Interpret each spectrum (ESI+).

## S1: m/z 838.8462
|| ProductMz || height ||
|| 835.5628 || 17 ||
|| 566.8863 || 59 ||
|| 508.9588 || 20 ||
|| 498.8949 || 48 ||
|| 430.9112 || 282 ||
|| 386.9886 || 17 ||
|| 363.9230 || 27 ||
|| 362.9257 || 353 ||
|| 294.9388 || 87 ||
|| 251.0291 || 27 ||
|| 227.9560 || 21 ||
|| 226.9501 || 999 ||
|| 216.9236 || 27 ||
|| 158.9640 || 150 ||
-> Likely salt cluster ion: C12H8O20F6Na11+. RT = 20.2 min

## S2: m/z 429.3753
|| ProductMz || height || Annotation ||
|| 429.3705 || 999 || C29H49O2+ precursor ||
|| 427.2926 || 80 ||  ||
|| 412.3686 || 68 ||  ||
|| 411.3616 || 203 || C29H47O+ (loss of H2O) ||
|| 394.3551 || 68 ||  ||
|| 393.3513 || 154 || C29H45+ (loss of 2 H2O) ||
|| 271.2074 || 105 || C19H27O+ ||
|| 187.1453 || 83 ||  ||
|| 185.1327 || 72 || C14H17+ ||
|| 175.1104 || 164 || C12H15O+ ||
|| 161.1330 || 85 || C12H17+ ||
|| 159.1178 || 81 || C12H15+ ||
|| 109.1028 || 61 || C8H13+ ||
|| 95.0874 || 66 || C7H11+ ||
-> Best ion formula, uncertain: C29H49O2+. RT = 20.0 min

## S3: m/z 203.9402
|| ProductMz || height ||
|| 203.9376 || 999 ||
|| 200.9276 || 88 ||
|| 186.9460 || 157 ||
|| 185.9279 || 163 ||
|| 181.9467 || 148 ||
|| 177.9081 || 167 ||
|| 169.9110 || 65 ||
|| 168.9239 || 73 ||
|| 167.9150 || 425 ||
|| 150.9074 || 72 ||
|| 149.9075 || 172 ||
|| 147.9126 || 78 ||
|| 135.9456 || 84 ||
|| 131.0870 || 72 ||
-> Neutral losses: H2O to 185.9279, 3 H2O to 149.9075. Formula: undetermined. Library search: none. RT = 16.3 min

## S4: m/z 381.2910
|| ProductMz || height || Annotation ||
|| 337.2329 || 212 ||  ||
|| 336.2249 || 999 || C18H30N3O3+ (loss of C2H7N) ||
|| 322.2122 || 109 || C17H28N3O3+ (loss of C3H9N) ||
|| 320.1922 || 123 ||  ||
|| 292.1729 || 181 ||  ||
|| 291.1707 || 769 ||  ||
|| 279.1686 || 127 || C15H23N2O3+ ||
|| 236.1270 || 204 || C13H18NO3+ ||
|| 234.1112 || 562 ||  ||
|| 225.1612 || 176 ||  ||
|| 206.1173 || 277 || C12H16NO2+ ||
|| 180.1038 || 94 || C10H14NO2+ ||
|| 126.0891 || 135 ||  ||
|| 112.0795 || 93 ||  ||
-> Best ion formula, uncertain: C20H37N4O3+. A better scan would help confirm this. RT = 20.4 min

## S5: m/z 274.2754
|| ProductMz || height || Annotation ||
|| 274.2748 || 999 || C16H36NO2+ precursor ||
|| 272.2879 || 16 ||  ||
|| 257.2673 || 40 ||  ||
|| 256.2635 || 124 || C16H34NO+ (loss of H2O) ||
|| 242.8311 || 16 ||  ||
|| 237.1197 || 15 ||  ||
|| 230.2480 || 48 || C14H32NO+ (loss of C2H4O) ||
|| 230.0964 || 17 ||  ||
|| 217.8619 || 14 ||  ||
|| 179.1055 || 14 ||  ||
|| 149.0596 || 27 ||  ||
|| 106.0868 || 88 || C4H12NO2+ ||
|| 102.0901 || 37 || C5H12NO+ ||
|| 95.0820 || 15 ||  ||
-> Ion formula C16H36NO2+; adduct and structure open. RT = 18.3 min.
Structure candidates, most likely first: Palmitic acid, CCCCCCCCCCCCCCCC(=O)O as [M+NH4]+ (30%); Lauryldiethanolamine, CCCCCCCCCCCCN(CCO)CCO as [M+H]+ (10%); none of these (60%)

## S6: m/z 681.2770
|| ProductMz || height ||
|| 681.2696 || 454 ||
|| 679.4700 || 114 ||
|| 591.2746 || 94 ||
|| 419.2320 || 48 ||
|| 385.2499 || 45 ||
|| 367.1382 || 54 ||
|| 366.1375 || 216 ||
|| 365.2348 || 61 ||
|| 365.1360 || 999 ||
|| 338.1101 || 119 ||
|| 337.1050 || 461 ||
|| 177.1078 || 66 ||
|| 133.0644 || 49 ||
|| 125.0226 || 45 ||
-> Formula: undetermined. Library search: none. RT = 19.1 min

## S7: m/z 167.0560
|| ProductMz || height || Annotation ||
|| 167.0543 || 143 || C5H11O6+ precursor ||
|| 156.9983 || 32 ||  ||
|| 153.0229 || 74 ||  ||
|| 152.0282 || 95 ||  ||
|| 151.0233 || 999 || C4H7O6+ (loss of CH4) ||
|| 150.0468 || 34 ||  ||
|| 149.1110 || 33 ||  ||
|| 149.0429 || 36 ||  ||
|| 134.0153 || 127 ||  ||
|| 133.0123 || 372 || C4H5O5+ (loss of CH6O) ||
|| 115.0040 || 45 || C4H3O4+ (loss of CH8O2) ||
|| 103.0550 || 30 ||  ||
|| 100.9910 || 27 ||  ||
-> Best ion formula, uncertain: C5H11O6+. A better scan would help confirm this. RT = 18.0 min

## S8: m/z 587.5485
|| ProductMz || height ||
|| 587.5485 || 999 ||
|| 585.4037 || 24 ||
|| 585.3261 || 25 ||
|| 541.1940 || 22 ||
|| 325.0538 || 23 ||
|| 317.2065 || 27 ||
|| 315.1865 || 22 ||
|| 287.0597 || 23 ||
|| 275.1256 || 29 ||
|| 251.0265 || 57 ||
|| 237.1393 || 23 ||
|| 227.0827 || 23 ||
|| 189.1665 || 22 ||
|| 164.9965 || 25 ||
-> Ion formula C36H72N2NaO2+; adduct and structure open. Another ion of the same compound would help confirm this. RT = 20.1 min

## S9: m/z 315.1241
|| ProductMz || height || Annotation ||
|| 294.8663 || 20 ||  ||
|| 268.0499 || 20 ||  ||
|| 239.9165 || 23 ||  ||
|| 215.0135 || 24 ||  ||
|| 178.9654 || 27 ||  ||
|| 176.0349 || 32 ||  ||
|| 174.9740 || 22 ||  ||
|| 169.1613 || 23 ||  ||
|| 169.0990 || 30 ||  ||
|| 150.0651 || 102 ||  ||
|| 149.0593 || 999 || C9H9O2+ ||
|| 106.0393 || 57 ||  ||
|| 105.0328 || 639 || C7H5O+ ||
|| 97.0634 || 35 ||  ||
-> [M+H]+ of C18H18O5; probably Diethylene glycol dibenzoate, O=C(OCCOCCOC(=O)c1ccccc1)c1ccccc1 or a near isomer. RT = 16.9 min.
Structure candidates for C18H18O5 [M+H]+, most likely first: Diethylene glycol dibenzoate, O=C(OCCOCCOC(=O)c1ccccc1)c1ccccc1 (44%); none of these (56%)

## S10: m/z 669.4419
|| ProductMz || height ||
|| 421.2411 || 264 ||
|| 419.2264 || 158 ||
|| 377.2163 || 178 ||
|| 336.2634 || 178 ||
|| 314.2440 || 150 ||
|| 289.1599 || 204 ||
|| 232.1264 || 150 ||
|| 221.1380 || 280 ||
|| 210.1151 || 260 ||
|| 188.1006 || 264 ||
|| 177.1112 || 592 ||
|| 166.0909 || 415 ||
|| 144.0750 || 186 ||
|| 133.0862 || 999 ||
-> Best ion formula, uncertain: C35H67NaO8P+. Another ion of the same compound would help confirm this. RT = 19.9 min

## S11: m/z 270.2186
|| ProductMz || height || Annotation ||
|| 230.1576 || 88 ||  ||
|| 227.1467 || 54 ||  ||
|| 226.1436 || 218 ||  ||
|| 225.1584 || 999 || C12H21N2O2+ (loss of C2H7N) ||
|| 207.1508 || 166 || C12H19N2O+ (loss of C2H9NO) ||
|| 179.1152 || 53 ||  ||
|| 169.1044 || 67 ||  ||
|| 168.0999 || 273 ||  ||
|| 167.1184 || 305 || C9H15N2O+ ||
|| 142.0959 || 47 || C6H12N3O+ ||
|| 140.1045 || 104 ||  ||
|| 126.0904 || 137 || C7H12NO+ ||
|| 112.0747 || 52 || C6H10NO+ ||
|| 98.0608 || 114 || C5H8NO+ ||
-> Best ion formula, uncertain: C14H28N3O2+. RT = 19.8 min

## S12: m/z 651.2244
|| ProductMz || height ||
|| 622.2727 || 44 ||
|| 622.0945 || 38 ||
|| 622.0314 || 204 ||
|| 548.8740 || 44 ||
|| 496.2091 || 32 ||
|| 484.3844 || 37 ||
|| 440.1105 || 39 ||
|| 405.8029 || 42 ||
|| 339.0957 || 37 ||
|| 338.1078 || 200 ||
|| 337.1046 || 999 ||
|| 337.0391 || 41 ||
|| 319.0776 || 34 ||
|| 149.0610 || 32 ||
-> Best ion formula, uncertain: C36H36NaO10+. RT = 16.7 min

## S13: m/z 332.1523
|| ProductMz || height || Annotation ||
|| 300.9303 || 22 ||  ||
|| 296.8644 || 11 ||  ||
|| 276.8744 || 11 ||  ||
|| 274.9204 || 10 ||  ||
|| 183.0889 || 11 ||  ||
|| 177.0939 || 16 ||  ||
|| 150.0602 || 110 ||  ||
|| 149.0598 || 999 || C9H9O2+ ||
|| 106.0377 || 45 ||  ||
|| 105.0333 || 293 || C7H5O+ ||
-> [M+NH4]+ of C18H18O5; probably Diethylene glycol dibenzoate, O=C(OCCOCCOC(=O)c1ccccc1)c1ccccc1 or a near isomer. Class: Benzene and substituted derivatives. RT = 18.0 min.
Structure candidates for C18H18O5 [M+NH4]+, most likely first: Diethylene glycol dibenzoate, O=C(OCCOCCOC(=O)c1ccccc1)c1ccccc1 (49%); none of these (51%)

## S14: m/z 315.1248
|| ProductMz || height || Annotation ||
|| 298.2709 || 35 ||  ||
|| 296.2907 || 43 ||  ||
|| 279.2313 || 34 ||  ||
|| 271.0999 || 38 ||  ||
|| 240.9735 || 48 ||  ||
|| 228.1917 || 34 ||  ||
|| 189.0617 || 40 ||  ||
|| 150.0652 || 197 ||  ||
|| 149.0584 || 999 || C9H9O2+ ||
|| 144.0582 || 44 ||  ||
|| 120.9874 || 34 ||  ||
|| 109.0927 || 42 ||  ||
|| 107.0806 || 52 ||  ||
|| 105.0344 || 471 || C7H5O+ ||
-> [M+H]+ of C18H18O5; probably Diethylene glycol dibenzoate, O=C(OCCOCCOC(=O)c1ccccc1)c1ccccc1 or a near isomer. RT = 18.5 min.
Structure candidates for C18H18O5 [M+H]+, most likely first: Diethylene glycol dibenzoate, O=C(OCCOCCOC(=O)c1ccccc1)c1ccccc1 (43%); none of these (57%)

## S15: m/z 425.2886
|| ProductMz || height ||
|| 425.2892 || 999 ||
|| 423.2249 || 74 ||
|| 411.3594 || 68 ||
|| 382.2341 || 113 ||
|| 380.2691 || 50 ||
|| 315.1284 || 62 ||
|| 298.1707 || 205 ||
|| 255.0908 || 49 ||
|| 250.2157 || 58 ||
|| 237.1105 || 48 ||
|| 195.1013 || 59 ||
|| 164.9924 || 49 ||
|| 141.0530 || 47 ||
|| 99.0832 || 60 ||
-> Neutral losses: CH3NO to 380.2691. Formula: undetermined. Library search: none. RT = 20.0 min

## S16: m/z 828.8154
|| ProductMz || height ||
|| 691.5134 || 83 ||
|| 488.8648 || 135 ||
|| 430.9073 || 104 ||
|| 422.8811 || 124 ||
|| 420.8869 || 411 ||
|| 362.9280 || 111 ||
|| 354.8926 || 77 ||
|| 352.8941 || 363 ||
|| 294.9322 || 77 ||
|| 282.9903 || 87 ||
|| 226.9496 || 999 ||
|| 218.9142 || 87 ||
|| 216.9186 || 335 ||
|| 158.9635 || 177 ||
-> Likely salt cluster ion: C11H11O22ClNa13+. RT = 20.3 min

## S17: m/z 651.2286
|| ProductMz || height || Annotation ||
|| 622.0376 || 169 ||  ||
|| 621.9774 || 50 ||  ||
|| 529.7265 || 34 ||  ||
|| 506.8168 || 36 ||  ||
|| 491.9193 || 47 ||  ||
|| 477.9790 || 35 ||  ||
|| 442.1522 || 52 ||  ||
|| 373.8030 || 38 ||  ||
|| 339.1128 || 69 ||  ||
|| 338.1086 || 101 ||  ||
|| 337.1047 || 999 ||  ||
|| 327.1508 || 34 ||  ||
|| 172.0647 || 36 ||  ||
|| 105.0347 || 51 || C7H5O+ ||
-> Tentatively Diethylene glycol dibenzoate, O=C(OCCOCCOC(=O)c1ccccc1)c1ccccc1 (C18H18O5, [2M+Na]+). Another ion of the same compound would help confirm this. RT = 17.9 min

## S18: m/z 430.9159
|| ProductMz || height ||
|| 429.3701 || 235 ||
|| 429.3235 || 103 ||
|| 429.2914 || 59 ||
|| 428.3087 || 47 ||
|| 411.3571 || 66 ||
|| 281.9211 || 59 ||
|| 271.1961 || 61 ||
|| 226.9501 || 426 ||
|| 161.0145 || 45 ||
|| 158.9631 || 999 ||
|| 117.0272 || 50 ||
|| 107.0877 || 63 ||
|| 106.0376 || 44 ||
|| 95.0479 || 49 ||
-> Likely inorganic or metal-containing ion. A better scan would help confirm this. RT = 20.2 min

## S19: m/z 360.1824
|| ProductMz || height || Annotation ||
|| 343.2479 || 62 ||  ||
|| 313.2010 || 50 ||  ||
|| 312.2378 || 79 ||  ||
|| 274.0926 || 73 ||  ||
|| 226.9061 || 66 ||  ||
|| 218.0371 || 52 ||  ||
|| 205.1220 || 59 || C13H17O2+ ||
|| 204.0804 || 59 ||  ||
|| 164.0799 || 65 ||  ||
|| 164.0394 || 59 ||  ||
|| 163.0764 || 999 || C10H11O2+ ||
|| 149.0607 || 213 || C9H9O2+ ||
|| 106.0344 || 77 ||  ||
|| 105.0363 || 913 ||  ||
-> Tentatively Di(propylene glycol) dibenzoate, CC(COCC(C)OC(=O)c1ccccc1)OC(=O)c1ccccc1 (C20H22O5, [M+NH4]+). Class: Benzene and substituted derivatives. A better scan would help confirm this. RT = 18.4 min.
Structure candidates for C20H22O5 [M+NH4]+, most likely first: Di(propylene glycol) dibenzoate, CC(COCC(C)OC(=O)c1ccccc1)OC(=O)c1ccccc1 (57%); 2-(2-benzoyloxypropoxy)propyl benzoate, CC(COC(=O)c1ccccc1)OCC(C)OC(=O)c1ccccc1 (11%); 2-(1-benzoyloxypropan-2-yloxy)propyl benzoate, CC(COC(=O)c1ccccc1)OC(C)COC(=O)c1ccccc1 (5%); 3-(3-benzoyloxypropoxy)propyl benzoate, O=C(OCCCOCCCOC(=O)c1ccccc1)c1ccccc1 (3%); none of these (24%)

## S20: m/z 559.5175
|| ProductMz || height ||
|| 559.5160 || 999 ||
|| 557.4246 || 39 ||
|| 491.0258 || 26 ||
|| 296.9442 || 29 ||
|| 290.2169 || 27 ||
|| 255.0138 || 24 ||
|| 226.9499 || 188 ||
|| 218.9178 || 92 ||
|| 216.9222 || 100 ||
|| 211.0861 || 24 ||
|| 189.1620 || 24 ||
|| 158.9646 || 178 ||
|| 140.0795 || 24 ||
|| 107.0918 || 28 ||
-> Likely inorganic or metal-containing ion. A better scan would help confirm this. RT = 20.4 min

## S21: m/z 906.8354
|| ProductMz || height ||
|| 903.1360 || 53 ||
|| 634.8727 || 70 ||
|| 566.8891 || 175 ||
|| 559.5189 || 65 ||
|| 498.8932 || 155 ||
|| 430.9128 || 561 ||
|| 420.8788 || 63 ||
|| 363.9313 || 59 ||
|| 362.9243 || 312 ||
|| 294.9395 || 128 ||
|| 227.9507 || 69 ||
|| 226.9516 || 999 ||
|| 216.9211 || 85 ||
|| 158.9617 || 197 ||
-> Likely salt cluster ion: C13H13O26Na14+. A better scan would help confirm this. RT = 20.3 min

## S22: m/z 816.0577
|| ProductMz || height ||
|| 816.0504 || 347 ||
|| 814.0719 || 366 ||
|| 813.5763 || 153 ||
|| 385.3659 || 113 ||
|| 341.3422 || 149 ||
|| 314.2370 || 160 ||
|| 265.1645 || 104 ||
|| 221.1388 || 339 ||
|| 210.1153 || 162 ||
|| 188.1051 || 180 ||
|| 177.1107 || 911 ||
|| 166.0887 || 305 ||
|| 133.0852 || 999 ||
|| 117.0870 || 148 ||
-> Formula: undetermined. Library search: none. RT = 19.3 min

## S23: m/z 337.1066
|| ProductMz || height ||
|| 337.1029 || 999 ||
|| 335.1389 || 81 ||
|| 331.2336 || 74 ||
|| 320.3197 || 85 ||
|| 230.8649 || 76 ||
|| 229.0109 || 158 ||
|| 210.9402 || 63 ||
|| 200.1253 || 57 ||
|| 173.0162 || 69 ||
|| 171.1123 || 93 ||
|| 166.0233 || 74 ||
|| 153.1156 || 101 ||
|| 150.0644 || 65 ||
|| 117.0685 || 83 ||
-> Best ion formula, uncertain: C18H18NaO5+. Another ion of the same compound would help confirm this. RT = 18.6 min

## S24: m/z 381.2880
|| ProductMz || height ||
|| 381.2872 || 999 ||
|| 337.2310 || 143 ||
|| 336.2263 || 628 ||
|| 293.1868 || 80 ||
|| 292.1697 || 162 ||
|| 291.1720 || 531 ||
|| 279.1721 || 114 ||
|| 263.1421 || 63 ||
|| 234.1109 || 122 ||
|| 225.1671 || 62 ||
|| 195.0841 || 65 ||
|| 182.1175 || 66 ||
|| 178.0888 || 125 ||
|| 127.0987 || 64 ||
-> Best ion formula, uncertain: C20H37N4O3+. A better scan would help confirm this. RT = 19.8 min

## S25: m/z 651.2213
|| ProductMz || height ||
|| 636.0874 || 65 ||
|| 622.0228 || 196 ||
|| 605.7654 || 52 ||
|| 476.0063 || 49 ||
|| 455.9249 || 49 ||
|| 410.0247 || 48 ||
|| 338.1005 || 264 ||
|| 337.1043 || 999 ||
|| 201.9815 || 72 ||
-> Best ion formula, uncertain: C36H36NaO10+. RT = 17.9 min

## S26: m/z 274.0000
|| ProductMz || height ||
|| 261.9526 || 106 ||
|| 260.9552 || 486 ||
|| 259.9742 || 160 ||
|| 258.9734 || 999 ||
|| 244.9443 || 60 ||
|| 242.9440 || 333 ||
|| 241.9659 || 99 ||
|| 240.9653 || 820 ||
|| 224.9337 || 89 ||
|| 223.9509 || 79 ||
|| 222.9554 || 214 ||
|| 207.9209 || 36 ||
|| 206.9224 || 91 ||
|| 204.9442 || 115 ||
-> Likely inorganic or metal-containing ion. RT = 18.0 min

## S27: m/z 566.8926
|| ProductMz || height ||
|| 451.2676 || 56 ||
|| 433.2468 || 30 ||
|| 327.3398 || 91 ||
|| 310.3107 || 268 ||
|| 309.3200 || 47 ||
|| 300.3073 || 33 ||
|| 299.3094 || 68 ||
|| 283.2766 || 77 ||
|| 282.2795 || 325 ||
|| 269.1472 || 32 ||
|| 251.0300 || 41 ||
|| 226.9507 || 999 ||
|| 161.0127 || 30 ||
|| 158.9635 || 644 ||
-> Likely salt cluster ion: C8O8F12Na5+. RT = 20.2 min

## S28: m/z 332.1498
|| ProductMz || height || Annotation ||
|| 274.0989 || 10 ||  ||
|| 151.0685 || 17 ||  ||
|| 150.9718 || 11 ||  ||
|| 150.0645 || 119 ||  ||
|| 149.0899 || 16 ||  ||
|| 149.0592 || 999 || C9H9O2+ ||
|| 149.0194 || 14 ||  ||
|| 129.9042 || 10 ||  ||
|| 106.0361 || 35 ||  ||
|| 105.0336 || 353 || C7H5O+ ||
-> [M+NH4]+ of C18H18O5; probably Diethylene glycol dibenzoate, O=C(OCCOCCOC(=O)c1ccccc1)c1ccccc1 or a near isomer. Class: Benzene and substituted derivatives. RT = 16.3 min.
Structure candidates for C18H18O5 [M+NH4]+, most likely first: Diethylene glycol dibenzoate, O=C(OCCOCCOC(=O)c1ccccc1)c1ccccc1 (49%); none of these (51%)

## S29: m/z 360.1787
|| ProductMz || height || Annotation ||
|| 342.3285 || 75 ||  ||
|| 318.2780 || 55 ||  ||
|| 316.1171 || 54 || C17H18NO5+ (loss of C3H8) ||
|| 282.9493 || 56 ||  ||
|| 248.9933 || 84 ||  ||
|| 181.1695 || 85 ||  ||
|| 164.0799 || 101 ||  ||
|| 163.0755 || 615 || C10H11O2+ ||
|| 149.0549 || 115 ||  ||
|| 132.9744 || 74 ||  ||
|| 123.0818 || 74 || C8H11O+ ||
|| 119.0828 || 73 ||  ||
|| 106.0325 || 104 ||  ||
|| 105.0330 || 999 || C7H5O+ ||
-> [M+NH4]+ of C20H22O5; a weak lead is Di(propylene glycol) dibenzoate, CC(COCC(C)OC(=O)c1ccccc1)OC(=O)c1ccccc1 or something close to it. Class: Benzene and substituted derivatives. A better scan would help confirm this. RT = 18.5 min.
Structure candidates for C20H22O5 [M+NH4]+, most likely first: Di(propylene glycol) dibenzoate, CC(COCC(C)OC(=O)c1ccccc1)OC(=O)c1ccccc1 (42%); 2-(2-benzoyloxypropoxy)propyl benzoate, CC(COC(=O)c1ccccc1)OCC(C)OC(=O)c1ccccc1 (14%); 2-(1-benzoyloxypropan-2-yloxy)propyl benzoate, CC(COC(=O)c1ccccc1)OC(C)COC(=O)c1ccccc1 (9%); 3-(3-benzoyloxypropoxy)propyl benzoate, O=C(OCCCOCCCOC(=O)c1ccccc1)c1ccccc1 (7%); none of these (28%)

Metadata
Organism listed for the study: Colostethus panamansis
MS platform: maXis
Sample metadata: setting: ventral skin; extract: ethyl acetate; medium: R2A broth
Dataset: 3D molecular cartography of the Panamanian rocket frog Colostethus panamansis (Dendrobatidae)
